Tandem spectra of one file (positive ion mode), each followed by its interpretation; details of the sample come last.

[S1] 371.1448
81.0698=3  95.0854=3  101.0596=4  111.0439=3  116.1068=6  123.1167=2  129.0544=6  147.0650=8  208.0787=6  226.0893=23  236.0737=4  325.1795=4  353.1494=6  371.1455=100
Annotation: Ion formula C19H24NaO6+; adduct and structure open. This scan alone may not settle the call. It comes off at 252 s.

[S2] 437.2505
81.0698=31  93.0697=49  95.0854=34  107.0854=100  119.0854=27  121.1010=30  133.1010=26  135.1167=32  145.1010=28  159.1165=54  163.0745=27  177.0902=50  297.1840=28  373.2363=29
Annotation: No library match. No formula scored well. By mass alone: 159.1165 C12H15+, 145.1010 C11H13+, 135.1167 C10H15+, 133.1010 C10H13+, 119.0854 C9H11+, 107.0854 C8H11+, 95.0854 C7H11+, 93.0697 C7H9+, 81.0698 C6H9+. It comes off at 251 s.

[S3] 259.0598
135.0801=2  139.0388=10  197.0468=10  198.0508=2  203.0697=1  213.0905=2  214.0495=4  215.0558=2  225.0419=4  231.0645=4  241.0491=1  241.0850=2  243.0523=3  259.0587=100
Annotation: Tentative composition C14H11O5+. Possibly formed in the source. It comes off at 254 s.

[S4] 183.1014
72.0807=6  93.0698=4[C7H9+ (loss of C3H6O3)]  100.0756=5  111.0439=9[C6H7O2+ (loss of C4H8O)]  113.9635=8  119.0854=4[C9H11+ (loss of CH2O2 + H2O)]  123.0439=14[C7H7O2+ (loss of C3H8O)]  123.0802=8[C8H11O+ (loss of C2H4O2)]  125.0596=12[C7H9O2+ (loss of C3H6O)]  131.9740=4  139.0752=14[C8H11O2+ (loss of C2H4O)]  165.0907=10[C10H13O2+ (loss of H2O)]  167.0700=8[C9H11O3+ (loss of CH4)]  183.1013=100[precursor]
Annotation: Ion C10H15O3+, likely [M+H]+ of C10H14O3; structure open. Confidence 0.87. It comes off at 257 s.

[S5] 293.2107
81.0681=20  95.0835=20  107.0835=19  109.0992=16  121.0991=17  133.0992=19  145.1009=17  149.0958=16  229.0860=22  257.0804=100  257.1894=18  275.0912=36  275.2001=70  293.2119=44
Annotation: Ion formula C18H29O3+; adduct and structure open. This scan alone may not settle the call. Much of the strong signal is not assigned to this ion. It comes off at 266 s.

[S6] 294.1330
69.0699=5[C5H9+]  81.0698=7[C6H9+]  95.0854=8[C7H11+]  109.1011=6[C8H13+]  121.0282=100[C7H5O2+]  127.0388=88[C6H7O3+]  156.1017=21[C8H14NO2+]  168.1016=23[C9H14NO2+]  229.0860=6[C14H13O3+ (loss of CH7NO2)]  257.0804=24  258.0840=8  275.0913=8  275.1992=14  294.1331=43[precursor]
Annotation: Tentative composition C15H20NO5+. This scan alone may not settle the call. Confidence 0.79. It comes off at 253 s.

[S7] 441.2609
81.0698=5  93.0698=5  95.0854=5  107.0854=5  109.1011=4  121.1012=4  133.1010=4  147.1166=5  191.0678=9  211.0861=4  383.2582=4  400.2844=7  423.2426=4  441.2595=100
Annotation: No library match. No formula scored well. By mass alone: 147.1166 C11H15+, 133.1010 C10H13+, 109.1011 C8H13+, 107.0854 C8H11+, 95.0854 C7H11+, 93.0698 C7H9+, 81.0698 C6H9+. It comes off at 261 s.

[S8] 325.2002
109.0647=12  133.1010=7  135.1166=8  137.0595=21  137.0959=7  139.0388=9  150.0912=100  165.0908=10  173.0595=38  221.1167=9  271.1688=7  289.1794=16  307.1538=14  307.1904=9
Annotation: Tentative composition C18H29O5+. Much of the strong signal is not assigned to this ion. It comes off at 262 s.

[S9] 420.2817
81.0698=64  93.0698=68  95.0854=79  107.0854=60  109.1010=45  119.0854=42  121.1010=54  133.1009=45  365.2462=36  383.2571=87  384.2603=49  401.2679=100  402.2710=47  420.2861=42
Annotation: Tentative composition C25H39O5+. What was isolated is the M+1 isotope of that ion. Confidence 0.53. It comes off at 264 s.

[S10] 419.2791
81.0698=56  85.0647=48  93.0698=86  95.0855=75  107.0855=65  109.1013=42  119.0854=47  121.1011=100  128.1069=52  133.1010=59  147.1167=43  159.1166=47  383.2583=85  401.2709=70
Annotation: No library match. No formula scored well. Mass differences fit 2 H2O to 383.2583. By mass alone: 159.1166 C12H15+, 147.1167 C11H15+, 133.1010 C10H13+, 128.1069 C7H14NO+, 119.0854 C9H11+, 109.1013 C8H13+, 107.0855 C8H11+, 95.0855 C7H11+, 93.0698 C7H9+, 85.0647 C5H9O+, 81.0698 C6H9+. It comes off at 254 s.

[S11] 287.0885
69.0335=6[C4H5O+]  81.0697=4[C6H9+]  95.0854=3  105.0698=3  107.0853=3  113.0595=90[C6H9O2+]  145.1010=4[C11H13+]  147.1166=3  151.0386=5[C8H7O3+]  163.0724=7[C8H12NaO2+]  165.0543=5[C9H9O3+]  269.1547=6  269.1888=5  287.0880=100[precursor]
Annotation: Ion C14H16NaO5+, likely [M+Na]+ of C14H16O5; structure open. Confidence 0.75. It comes off at 266 s.

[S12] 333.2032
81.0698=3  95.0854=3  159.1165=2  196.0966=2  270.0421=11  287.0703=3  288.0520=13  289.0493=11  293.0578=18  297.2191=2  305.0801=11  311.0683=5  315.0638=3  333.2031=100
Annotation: Ion formula C18H30NaO4+; adduct and structure open. This scan alone may not settle the call. It comes off at 264 s.

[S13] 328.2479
71.0855=36[C5H11+]  81.0698=22[C6H9+]  95.0854=16[C7H11+]  99.0803=72[C6H11O+]  100.1120=26[C6H14N+]  109.1011=34[C8H13+]  139.1116=36[C9H15O+]  142.1225=53[C8H16NO+]  173.1171=28[C9H17O3+]  193.1199=16  196.1331=45[C11H18NO2+]  214.1439=22[C11H20NO3+]  255.0762=35  287.0887=100
Annotation: Ion formula C18H34NO4+; adduct and structure open. Confidence 0.99. It comes off at 260 s.

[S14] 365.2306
81.0698=41[C6H9+]  95.0490=39[C6H7O+]  95.0854=42[C7H11+]  109.1011=56[C8H13+]  119.0854=45[C9H11+]  121.1010=44  123.0439=44[C7H7O2+]  141.0545=46[C7H9O3+]  189.1636=61[C14H21+]  198.1123=39  221.1165=57[C13H17O3+]  329.2102=100[C21H29O3+ (loss of 2 H2O)]  334.2122=50[C20H30O4+•]  347.2224=79[C21H31O4+ (loss of H2O)]
Annotation: Ion C21H33O5+, likely [M+H]+ of C21H32O5; structure open. Confidence 0.90. It comes off at 258 s.

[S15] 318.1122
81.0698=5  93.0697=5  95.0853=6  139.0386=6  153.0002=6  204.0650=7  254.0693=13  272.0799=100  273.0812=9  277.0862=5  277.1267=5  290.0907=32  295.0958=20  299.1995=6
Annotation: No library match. No formula scored well. By mass alone: 139.0386 C7H7O3+, 95.0853 C7H11+, 81.0698 C6H9+. It comes off at 254 s.

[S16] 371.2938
81.0698=25[C6H9+]  93.0698=16[C7H9+]  95.0854=30[C7H11+]  101.0596=15[C5H9O2+]  107.0854=24[C8H11+]  109.1010=25[C8H13+]  119.0854=15[C9H11+]  121.1010=25  129.0544=24  135.1167=18[C10H15+]  147.0649=30  147.1165=16[C11H15+]  353.2831=28[C25H37O+ (loss of H2O)]  371.2936=100[precursor]
Annotation: Ion formula C25H39O2+; adduct and structure open. Confidence 1.00. It comes off at 249 s.

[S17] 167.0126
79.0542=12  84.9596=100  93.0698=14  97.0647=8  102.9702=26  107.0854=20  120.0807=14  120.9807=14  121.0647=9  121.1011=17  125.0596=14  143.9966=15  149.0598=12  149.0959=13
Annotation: Reads as calcium adduct ion (CaC5H7N2O2+). This scan alone may not settle the call. Confidence 0.74. It comes off at 255 s.

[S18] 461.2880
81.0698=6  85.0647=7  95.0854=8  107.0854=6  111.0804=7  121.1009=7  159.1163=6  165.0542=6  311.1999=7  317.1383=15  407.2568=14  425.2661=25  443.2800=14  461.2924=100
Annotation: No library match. No formula scored well. Mass differences fit 2 H2O to 425.2661, 3 H2O to 407.2568. By mass alone: 159.1163 C12H15+, 111.0804 C7H11O+, 107.0854 C8H11+, 95.0854 C7H11+, 85.0647 C5H9O+, 81.0698 C6H9+. It comes off at 266 s.

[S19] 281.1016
69.0699=4[C5H9+]  81.0698=5[C6H9+]  83.0490=33[C5H7O+]  93.0698=4[C7H9+]  95.0854=5[C7H11+]  125.0596=9[C7H9O2+]  139.0388=100[C7H7O3+]  157.0493=20[C7H9O4+]  179.1064=12[C11H15O2+]  221.1168=32  223.0959=8[C12H15O4+ (loss of C2H2O2)]  226.9507=5  252.0649=5  263.1279=12
Annotation: Ion C14H17O6+, likely [M+H]+ of C14H16O6; structure open. Confidence 0.82. It comes off at 265 s.

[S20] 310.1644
83.0490=3  135.0439=3  139.0388=28[C7H7O3+]  177.0907=4  203.1064=100[C13H15O2+]  204.1098=7  212.9716=3  219.1013=2  226.9509=2  230.9822=3  247.0961=14[C14H15O4+ (loss of C2H9NO)]  265.1067=32[C14H17O5+ (loss of C2H7N)]  266.1102=3
Annotation: Ion C16H24NO5+, likely [M+NH4]+ of C16H20O5; structure open. Confidence 0.86. It comes off at 255 s.

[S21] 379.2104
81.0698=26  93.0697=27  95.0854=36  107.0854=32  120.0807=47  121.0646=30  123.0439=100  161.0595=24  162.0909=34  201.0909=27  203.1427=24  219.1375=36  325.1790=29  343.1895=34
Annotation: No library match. No formula scored well. Mass differences fit 2 H2O to 343.1895, 3 H2O to 325.1790. By mass alone: 123.0439 C7H7O2+, 121.0646 C8H9O+, 120.0807 C8H10N+, 107.0854 C8H11+, 95.0854 C7H11+, 93.0697 C7H9+, 81.0698 C6H9+. Commonly read as 120.0807 (phenylalanine immonium), though other structures fit. It comes off at 256 s.

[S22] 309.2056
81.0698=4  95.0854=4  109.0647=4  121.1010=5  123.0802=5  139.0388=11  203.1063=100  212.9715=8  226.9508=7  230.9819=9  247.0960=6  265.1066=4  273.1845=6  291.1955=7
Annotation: Tentative composition C18H29O4+. Much of the strong signal is not assigned to this ion. It comes off at 248 s.

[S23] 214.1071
56.9650=6  57.0701=11[C4H9+]  81.0698=4[C6H9+]  85.0647=7[C5H9O+]  86.0963=9[C5H12N+]  95.0854=7[C7H11+]  148.0460=7  157.0513=5  161.0355=8  170.0409=19  172.0965=100[C8H14NO3+ (loss of C2H2O)]  173.0998=5  179.0462=15  214.1071=21[precursor]
Annotation: Ion C10H16NO4+, likely [M+H]+ of C10H15NO4; structure open. Confidence 0.80. It comes off at 262 s.

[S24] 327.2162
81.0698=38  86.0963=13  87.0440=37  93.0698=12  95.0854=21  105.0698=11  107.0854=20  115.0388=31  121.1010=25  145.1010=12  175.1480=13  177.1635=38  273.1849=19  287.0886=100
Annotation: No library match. No formula scored well. Mass differences fit 3 H2O to 273.1849. By mass alone: 115.0388 C5H7O3+, 107.0854 C8H11+, 105.0698 C8H9+, 95.0854 C7H11+, 93.0698 C7H9+, 87.0440 C4H7O2+, 86.0963 C5H12N+, 81.0698 C6H9+. It comes off at 253 s.

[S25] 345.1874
163.0724=53[C6H7N6+]  177.0880=100[C7H9N6+]  178.0924=4  199.1115=3  207.0986=56  211.1118=4  225.1274=3  239.1241=8[C9H15N6O2+]  243.1378=3  253.1421=3  269.1329=4  271.1331=6  309.1833=3  327.1951=5
Annotation: Tentative composition C13H25N6O5+. This ion alone may not settle the call. Confidence 0.89. It comes off at 261 s.

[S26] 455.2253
81.0698=2[C6H9+]  95.0854=1  99.0803=1  121.1010=2  306.1416=3[C13H21N3NaO4+]  313.1629=12[C15H22N4NaO2+]  321.1890=4[C14H26N4NaO3+]  331.1734=16[C15H24N4NaO3+]  332.1756=1  349.1839=37[C15H26N4NaO4+]  350.1866=4  365.0452=2  437.2719=2  455.2257=100[precursor]
Annotation: Ion C22H32N4NaO5+, likely [M+Na]+ of C22H32N4O5; structure open. Confidence 0.81. It comes off at 249 s.
Chance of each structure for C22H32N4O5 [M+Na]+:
- CC(C)CC1NC(=O)C(C)N(C)C(=O)CNC(=O)C(C(O)c2ccccc2)N(C)C1=O 0.51
- none of these 0.49

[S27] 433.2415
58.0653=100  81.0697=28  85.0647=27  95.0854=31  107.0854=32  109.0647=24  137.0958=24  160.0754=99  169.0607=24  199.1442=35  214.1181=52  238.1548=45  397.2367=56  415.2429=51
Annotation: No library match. No formula scored well. By mass alone: 169.0607 C7H9N2O3+, 137.0958 C9H13O+, 109.0647 C7H9O+, 107.0854 C8H11+, 95.0854 C7H11+, 85.0647 C5H9O+, 81.0697 C6H9+, 58.0653 C3H8N+. It comes off at 250 s.

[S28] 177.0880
58.0653=3  69.0447=19[C3H5N2+]  82.0399=2[C3H4N3+ (loss of C4H5N3)]  91.0541=2  96.0555=12[C4H6N3+ (loss of C3H3N3)]  117.0697=3  119.0490=7  123.0663=4[C5H7N4+ (loss of C2H2N2)]  131.0854=3  148.0615=3[C6H6N5+ (loss of CH3N)]  149.0959=6  150.0770=2[C6H8N5+ (loss of HCN)]  160.0754=3  177.0882=100[precursor]
Annotation: Tentative composition C7H9N6+. Confidence 0.81. It comes off at 261 s.

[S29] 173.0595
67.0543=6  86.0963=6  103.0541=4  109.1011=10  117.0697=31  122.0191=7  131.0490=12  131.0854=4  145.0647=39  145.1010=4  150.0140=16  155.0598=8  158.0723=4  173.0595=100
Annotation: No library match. No formula scored well. Mass differences fit CO to 145.0647, C2H2O to 131.0490. By mass alone: 117.0697 C9H9+, 103.0541 C8H7+, 67.0543 C5H7+. It comes off at 259 s.

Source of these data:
Organism: Alternaria
Acquired on: Q Exactive
Material: fungal culture extract
Time: 3 weeks
Method: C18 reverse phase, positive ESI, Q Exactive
Extract: ethyl acetate
Data set: Chemical and Genetic Fungal Diversity
Tags: LCMS, ALTERNARIA
